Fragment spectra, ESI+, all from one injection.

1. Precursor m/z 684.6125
(161.0968,2.4%) "C11H13O+"
(203.1042,2.5%)
(369.3520,26.9%) "C27H45+"
(370.3550,5.3%)
(383.3213,20.0%)
(387.3600,6.5%)
(411.3475,22.4%) "C25H47O4+"
(439.3774,15.4%) "C27H51O4+"
(467.4088,28.0%) "C29H55O4+"
(473.3955,4.4%)
(478.3901,45.8%)
(495.4460,5.7%)
(523.4720,9.9%) "C33H63O4+ (loss of C8H19NO2)"
(529.4739,6.8%)
(551.5065,10.9%)
(649.5945,5.7%)
(667.5936,2.1%)
(684.6185,100.0%) "C41H82NO6+ precursor"
Best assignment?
The ion is C41H82NO6+. A better scan would help confirm this. (p = 0.93). Elutes at 9.2 min.

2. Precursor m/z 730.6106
(135.1157,3.5%)
(147.1173,4.6%) "C11H15+"
(161.1315,3.7%)
(243.2125,3.4%)
(327.2304,3.2%)
(367.3378,12.9%) "C27H43+"
(369.3522,100.0%) "C27H45+"
(383.3147,3.1%)
(411.3494,9.6%)
(439.3753,7.7%)
(467.4106,14.4%)
(478.3880,3.8%)
(523.4689,3.8%)
(529.4582,3.2%)
(551.5042,4.5%)
(684.6171,44.3%)
(695.5754,12.0%) "C49H75O2+ (loss of H2O + NH3)"
(730.6110,20.2%) "C49H80NO3+ precursor"
What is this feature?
Likely the lipid CE 22:6;O (C49H76O3, [M+NH4]+). (p = 0.78). Elutes at 9.2 min.

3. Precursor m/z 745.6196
(59.0629,5.1%)
(88.1129,4.6%) "C5H14N+"
(184.0741,3.1%)
(215.1797,3.3%)
(367.3351,9.5%)
(368.1815,2.8%)
(369.3517,100.0%) "C27H45+"
(370.3569,4.2%)
(411.3480,2.9%)
(467.4009,5.4%)
(684.6068,8.5%) "C41H83NO4P+ (loss of CH3NO2)"
(684.6255,6.8%)
(695.5471,2.6%)
(695.5757,10.6%)
(730.4995,3.1%)
(730.5615,10.5%)
(730.6122,26.3%)
(745.6143,37.8%) "C42H86N2O6P+ precursor"
Which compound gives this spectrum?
A weak lead: SM 37:1;O2, C42H85N2O6P, [M+H]+. (p = 0.59). Elutes at 9.2 min.

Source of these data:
Organism: Mus musculus
Run details: time: 10 months; treatment: maternal control diet, no BPA; material: plasma
Data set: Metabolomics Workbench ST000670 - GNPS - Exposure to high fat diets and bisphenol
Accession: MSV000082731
